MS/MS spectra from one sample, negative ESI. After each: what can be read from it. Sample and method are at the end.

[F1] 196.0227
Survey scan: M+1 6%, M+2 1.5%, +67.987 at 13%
128.035 / 999 C5H6NO3- (loss of CHNaO2)
173.535 / 22
173.544 / 29
Ion formula C6H7NNaO5-; adduct and structure open. This ion alone may not settle the call. Confidence 0.95. Eluted at 2.1 min. Energy setting: 35.

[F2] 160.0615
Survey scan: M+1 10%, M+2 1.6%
61.988 / 73
70.030 / 40
72.045 / 95 C3H6NO- (loss of C3H4O3)
74.024 / 999 C2H4NO2- (loss of C4H6O2)
98.024 / 282 C4H4NO2- (loss of C2H6O2)
99.926 / 53
116.035 / 86 C4H6NO3- (loss of C2H4O)
116.928 / 630
141.928 / 71
142.925 / 61
149.955 / 37
149.963 / 28
149.976 / 29
149.983 / 56
149.993 / 45
150.004 / 37
Tentatively N-acetyl-threonine, CC(=O)NC(C(=O)O)C(C)O (C6H11NO4, [M-H]-). Confidence 0.54. Eluted at 2.0 min. Energy setting: 35.
Structure candidates for C6H11NO4 [M-H]-, most likely first: N-acetyl-threonine, CC(=O)NC(C(=O)O)C(C)O, p=0.54 | 3-hydroxybutyroyl glycine, CC(O)CC(=O)NCC(=O)O, p=0.05 | other, p=0.41

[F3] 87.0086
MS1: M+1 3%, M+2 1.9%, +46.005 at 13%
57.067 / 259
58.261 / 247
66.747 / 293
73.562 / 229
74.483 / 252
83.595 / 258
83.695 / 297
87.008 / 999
Ion formula probably C3H3O3-. This scan alone may not settle the call. Some main peaks are unassigned, so the spectrum may be mixed. Eluted at 2.1 min. Energy setting: 35.

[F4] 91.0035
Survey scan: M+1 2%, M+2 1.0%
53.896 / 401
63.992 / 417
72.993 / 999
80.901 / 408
Ion formula probably C2H3O4-. This scan alone may not settle the call. Some main peaks are unassigned, so the spectrum may be mixed. Eluted at 2.1 min. Energy setting: 35.

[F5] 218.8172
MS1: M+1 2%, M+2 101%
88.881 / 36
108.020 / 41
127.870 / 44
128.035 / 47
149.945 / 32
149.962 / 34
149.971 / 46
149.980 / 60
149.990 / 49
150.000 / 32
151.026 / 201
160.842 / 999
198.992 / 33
Reads as inorganic or metal-containing ion. Confidence 0.80. Eluted at 1.9 min. Energy setting: 35.

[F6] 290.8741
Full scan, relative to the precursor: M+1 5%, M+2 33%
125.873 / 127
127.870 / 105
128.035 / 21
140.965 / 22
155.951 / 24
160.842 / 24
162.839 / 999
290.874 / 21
Reads as inorganic or metal-containing ion. Confidence 0.80. Eluted at 1.9 min. Energy setting: 35.

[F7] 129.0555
55.056 / 342 C4H7- (loss of C2H2O3)
69.022 / 365
84.966 / 380
85.029 / 999 C4H5O2- (loss of C2H4O)
85.939 / 397
Ion formula probably C6H9O3-. Confidence 0.55. The spectrum may be mixed. Eluted at 2.1 min. Energy setting: 35.
Structure candidates for C6H10O3 [M-H]-, most likely first: 2-Oxohexanoic acid, CCCCC(=O)C(=O)O, p=0.28 | other, p=0.72

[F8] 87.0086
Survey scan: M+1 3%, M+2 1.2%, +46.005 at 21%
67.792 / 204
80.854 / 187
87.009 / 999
Ion formula probably C3H3O3-. This scan alone may not settle the call. Eluted at 2.0 min. Energy setting: 35.

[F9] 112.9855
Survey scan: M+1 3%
68.995 / 999 CF3- (loss of CO2)
69.936 / 47
82.977 / 36
84.990 / 40 CF3O- (loss of CO)
106.903 / 36
112.985 / 50 precursor
Tentatively Trifluoroacetic acid, O=C(O)C(F)(F)F (C2HF3O2, [M-H]-). Confidence 0.60. Eluted at 2.1 min. Energy setting: 35.
Structure candidates for C2HF3O2 [M-H]-, most likely first: Trifluoroacetic acid, O=C(O)C(F)(F)F, p=0.60 | other, p=0.40

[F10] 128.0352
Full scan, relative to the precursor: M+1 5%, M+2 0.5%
82.030 / 19 C4H4NO- (loss of CH2O2)
84.045 / 21 C4H6NO- (loss of CO2)
128.035 / 999 precursor
Ion formula C5H6NO3-; adduct and structure open. Likely class: Carboxylic acids and derivatives. Confidence 1.00. Eluted at 2.1 min. Energy setting: 35.

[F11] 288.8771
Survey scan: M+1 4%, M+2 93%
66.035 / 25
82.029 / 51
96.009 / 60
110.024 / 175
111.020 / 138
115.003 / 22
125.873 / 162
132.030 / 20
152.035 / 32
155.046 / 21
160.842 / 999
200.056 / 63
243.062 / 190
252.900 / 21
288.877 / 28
Reads as inorganic or metal-containing ion. This scan alone may not settle the call. Confidence 0.78. Eluted at 1.9 min. Energy setting: 35.

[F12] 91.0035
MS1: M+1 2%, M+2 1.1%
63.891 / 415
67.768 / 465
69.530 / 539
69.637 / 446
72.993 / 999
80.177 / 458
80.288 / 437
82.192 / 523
Ion formula probably C2H3O4-. This scan alone may not settle the call. Some main peaks are unassigned, so the spectrum may be mixed. Eluted at 2.0 min. Energy setting: 35.

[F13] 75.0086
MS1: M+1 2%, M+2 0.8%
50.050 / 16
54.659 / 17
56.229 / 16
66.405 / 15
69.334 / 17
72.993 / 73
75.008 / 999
Ion formula C2H3O3-; adduct and structure open. This scan alone may not settle the call. Eluted at 2.0 min. Energy setting: 35.

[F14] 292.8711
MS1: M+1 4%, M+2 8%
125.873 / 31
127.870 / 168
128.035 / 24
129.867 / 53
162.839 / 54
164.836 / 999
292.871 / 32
Reads as inorganic or metal-containing ion. Confidence 0.80. Eluted at 1.9 min. Energy setting: 35.

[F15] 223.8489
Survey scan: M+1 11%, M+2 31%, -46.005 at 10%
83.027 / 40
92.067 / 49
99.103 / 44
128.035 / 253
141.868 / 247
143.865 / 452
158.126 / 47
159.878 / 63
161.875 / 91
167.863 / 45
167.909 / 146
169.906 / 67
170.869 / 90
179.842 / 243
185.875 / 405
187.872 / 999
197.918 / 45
Reads as inorganic or metal-containing ion. Confidence 0.80. Eluted at 1.9 min. Energy setting: 35.

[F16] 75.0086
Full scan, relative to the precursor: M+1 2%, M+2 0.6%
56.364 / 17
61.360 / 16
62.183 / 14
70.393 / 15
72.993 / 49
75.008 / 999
Ion formula C2H3O3-; adduct and structure open. This scan alone may not settle the call. Eluted at 1.9 min. Energy setting: 35.

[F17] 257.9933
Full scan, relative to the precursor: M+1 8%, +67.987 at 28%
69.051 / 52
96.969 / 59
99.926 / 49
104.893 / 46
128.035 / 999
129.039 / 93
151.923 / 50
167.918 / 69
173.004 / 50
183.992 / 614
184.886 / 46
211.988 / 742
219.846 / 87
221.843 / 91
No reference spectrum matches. Formula: undetermined. Precursor loses CH2O2 to 211.988, C2H2O3 to 183.992. Eluted at 2.1 min. Energy setting: 35.

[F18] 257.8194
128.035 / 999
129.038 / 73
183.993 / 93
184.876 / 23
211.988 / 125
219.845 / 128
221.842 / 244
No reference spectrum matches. Formula: undetermined. The spectrum may be mixed. Eluted at 2.0 min. Energy setting: 35.

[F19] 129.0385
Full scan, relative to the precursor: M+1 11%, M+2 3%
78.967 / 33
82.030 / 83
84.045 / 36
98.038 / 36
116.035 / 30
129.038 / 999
Likely formula C5H7NO3 ([M-H]-, ion C5H6NO3-). What was isolated is the M+1 isotope of that ion. Confidence 0.82. Eluted at 1.9 min. Energy setting: 35.

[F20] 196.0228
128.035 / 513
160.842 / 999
Ion formula C6H7NNaO5-; adduct and structure open. This ion alone may not settle the call. Some main peaks are unassigned, so the spectrum may be mixed. The spectrum may be mixed. Eluted at 1.9 min. Energy setting: 35.

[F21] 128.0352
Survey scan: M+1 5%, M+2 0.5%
82.030 / 18 C4H4NO- (loss of CH2O2)
84.045 / 18 C4H6NO- (loss of CO2)
128.035 / 999 precursor
Ion formula C5H6NO3-; adduct and structure open. Confidence 1.00. Eluted at 2.0 min. Energy setting: 35.

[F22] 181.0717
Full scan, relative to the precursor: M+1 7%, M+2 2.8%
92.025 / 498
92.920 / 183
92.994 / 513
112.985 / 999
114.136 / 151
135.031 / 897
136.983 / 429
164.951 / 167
Ion formula probably C6H13O6-. This scan alone may not settle the call. Some main peaks are unassigned, so the spectrum may be mixed. Eluted at 2.1 min. Energy setting: 35.

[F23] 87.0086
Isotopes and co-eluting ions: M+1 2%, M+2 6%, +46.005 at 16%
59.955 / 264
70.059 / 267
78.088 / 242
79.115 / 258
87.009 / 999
Ion formula probably C3H3O3-. This ion alone may not settle the call. Some main peaks are unassigned, so the spectrum may be mixed. Eluted at 1.9 min. Energy setting: 35.

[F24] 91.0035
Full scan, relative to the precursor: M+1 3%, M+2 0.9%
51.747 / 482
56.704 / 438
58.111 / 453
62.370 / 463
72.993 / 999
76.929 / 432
Ion formula probably C2H3O4-. This scan alone may not settle the call. Some main peaks are unassigned, so the spectrum may be mixed. Eluted at 1.9 min. Energy setting: 35.

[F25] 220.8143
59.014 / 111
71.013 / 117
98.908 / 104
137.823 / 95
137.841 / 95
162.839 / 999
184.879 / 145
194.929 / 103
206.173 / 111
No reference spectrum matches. Formula: undetermined. Eluted at 2.0 min. Energy setting: 35.

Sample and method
Source: Homo sapiens
Mass spectrometer: Thermo Fusion Tribrid Orbitrap
Treatment: before FMT-AID
Material: colon biopsy
Clinical group: ulcerative colitis
This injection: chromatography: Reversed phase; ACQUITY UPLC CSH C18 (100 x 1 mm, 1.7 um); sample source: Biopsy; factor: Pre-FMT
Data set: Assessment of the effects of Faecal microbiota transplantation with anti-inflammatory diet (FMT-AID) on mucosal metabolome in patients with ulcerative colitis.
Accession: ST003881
